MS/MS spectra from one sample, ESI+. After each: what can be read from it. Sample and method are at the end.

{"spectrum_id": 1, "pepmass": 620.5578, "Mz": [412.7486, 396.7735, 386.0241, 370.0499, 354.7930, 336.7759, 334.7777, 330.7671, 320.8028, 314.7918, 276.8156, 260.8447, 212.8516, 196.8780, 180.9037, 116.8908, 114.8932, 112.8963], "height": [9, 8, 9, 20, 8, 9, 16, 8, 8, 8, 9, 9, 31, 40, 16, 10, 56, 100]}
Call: Reads as inorganic or metal-containing ion. Observed at 14 s.

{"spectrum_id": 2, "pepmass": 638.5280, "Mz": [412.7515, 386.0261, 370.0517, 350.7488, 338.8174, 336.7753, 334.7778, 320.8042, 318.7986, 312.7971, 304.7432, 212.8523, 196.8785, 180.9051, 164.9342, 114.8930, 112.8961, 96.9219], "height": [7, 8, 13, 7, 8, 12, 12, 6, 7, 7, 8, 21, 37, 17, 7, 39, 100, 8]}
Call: Reads as inorganic or metal-containing ion. Observed at 15 s.

{"spectrum_id": 3, "pepmass": 294.1551, "Mz": [292.1287, 276.1435, 258.1331, 231.1423, 230.1387, 212.1280, 210.1137, 195.0737, 164.1057, 161.0689, 138.0541, 129.1021, 127.0871, 112.0393, 110.0716, 87.0328, 86.0979, 84.0449], "height": [18, 21, 33, 12, 100, 33, 18, 57, 11, 17, 14, 11, 12, 10, 11, 11, 12, 10], "label": ["", "C12H22NO6+", "C12H20NO5+", "", "C11H20NO4+", "C11H18NO3+", "C11H16NO3+", "", "", "", "", "", "", "C5H6NO2+", "", "", "", "C4H6NO+"]}
Call: Likely formula C12H23NO7 ([M+H]+, ion C12H24NO7+). Observed at 29 s.

{"spectrum_id": 4, "pepmass": 292.1277, "Mz": [292.1268, 238.1646, 237.1598, 230.1398, 196.0773, 195.0744, 178.1229, 177.0616, 155.0815, 138.0526, 128.1072, 127.0876, 110.0679, 98.0965, 98.0223, 86.0962, 84.0822, 84.0450], "height": [33, 8, 47, 6, 9, 100, 28, 4, 5, 7, 13, 7, 7, 4, 11, 8, 7, 4], "label": ["precursor", "", "", "", "", "C7H12N2NaO3+", "C11H16NO+", "", "C7H11N2O2+", "C5H9NNaO2+", "C7H14NO+", "C6H11N2O+", "", "C6H12N+", "C2H5NNaO2+", "C5H12N+", "", "C4H6NO+"]}
Call: [M+Na]+ of C12H19N3O4; a weak lead is Gly-Pro-Pro, NCC(=O)N1CCCC1C(=O)N1CCCC1C(=O)O or something close to it. Observed at 32 s.
Chance of each structure for C12H19N3O4 [M+Na]+: Gly-Pro-Pro, NCC(=O)N1CCCC1C(=O)N1CCCC1C(=O)O 64% | Pro-Gly-Pro, O=C(NCC(=O)N1CCCC1C(=O)O)C1CCCN1 3% | other 33%

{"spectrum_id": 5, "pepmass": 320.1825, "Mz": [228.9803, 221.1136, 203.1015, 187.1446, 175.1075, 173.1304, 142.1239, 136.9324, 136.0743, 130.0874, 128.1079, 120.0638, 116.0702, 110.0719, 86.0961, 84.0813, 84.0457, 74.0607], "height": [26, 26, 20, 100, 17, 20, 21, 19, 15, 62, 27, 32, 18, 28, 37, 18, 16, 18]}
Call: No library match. No confident formula. By mass alone: 142.1239 C8H16NO+, 130.0874 C6H12NO2+, 128.1079 C7H14NO+, 116.0702 C5H10NO2+, 86.0961 C5H12N+, 84.0813 C5H10N+, 74.0607 C3H8NO+. Observed at 32 s.

{"spectrum_id": 6, "pepmass": 343.2345, "Mz": [228.1712, 210.1609, 200.1754, 183.1500, 138.1283, 130.1058, 129.1027, 116.0710, 110.0712, 84.0817], "height": [9, 9, 4, 21, 7, 6, 100, 20, 10, 33], "label": ["C11H22N3O2+", "C11H20N3O+", "C10H22N3O+", "C10H19N2O+", "C9H16N+", "", "C6H13N2O+", "C5H10NO2+", "C5H8N3+", "C5H10N+"]}
Call: [M+H]+ of C16H30N4O4; a weak lead is Lys-Val-Pro, CC(C)C(NC(=O)C(N)CCCCN)C(=O)N1CCCC1C(=O)O or something close to it. Likely class: Carboxylic acids and derivatives. Observed at 34 s.
Chance of each structure for C16H30N4O4 [M+H]+: Lys-Val-Pro, CC(C)C(NC(=O)C(N)CCCCN)C(=O)N1CCCC1C(=O)O 66% | other 34%

{"spectrum_id": 7, "pepmass": 390.1779, "Mz": [292.1269, 240.1337, 225.0992, 208.0726, 197.1036, 195.0773, 167.0924, 166.0604, 152.0815, 147.1122, 129.1021, 129.0659, 122.0722, 110.0723, 102.0549, 86.0978, 84.0806, 70.0661], "height": [30, 19, 33, 10, 31, 20, 25, 22, 19, 12, 81, 13, 23, 100, 12, 18, 11, 11], "label": ["", "C11H18N3O3+", "C9H13N4O3+", "C9H10N3O3+", "C8H13N4O2+", "C9H11N2O3+", "", "", "C7H10N3O+", "", "C6H13N2O+", "C5H9N2O2+", "C6H8N3+", "C5H8N3+", "C4H8NO2+", "", "C5H10N+", "C4H8N+"]}
Call: Best ion formula, uncertain: C18H24N5O5+. Observed at 45 s.
Chance of each structure for C18H23N5O5 [M+H]+: NC(CO)C(=O)NC(Cc1cnc[nH]1)C(=O)NC(Cc1ccccc1)C(=O)O 23% | NC(Cc1cnc[nH]1)C(=O)NC(CO)C(=O)NC(Cc1ccccc1)C(=O)O 9% | other 68%

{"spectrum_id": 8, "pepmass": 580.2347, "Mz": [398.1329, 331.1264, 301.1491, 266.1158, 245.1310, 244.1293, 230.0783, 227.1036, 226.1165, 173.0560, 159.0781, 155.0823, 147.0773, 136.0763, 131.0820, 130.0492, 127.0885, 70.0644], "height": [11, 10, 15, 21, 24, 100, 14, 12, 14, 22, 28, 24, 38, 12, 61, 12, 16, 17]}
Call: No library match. No confident formula. By mass alone: 173.0560 C6H9N2O4+, 136.0763 C8H10NO+, 131.0820 C5H11N2O2+. Observed at 47 s.

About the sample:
Source: Homo sapiens
Mass spectrometer: maXis
Time: time point 1
Material: saliva
Extract: methanol
Treatment: before tooth brushing
Title: SEED - Saliva Metabolomics
MassIVE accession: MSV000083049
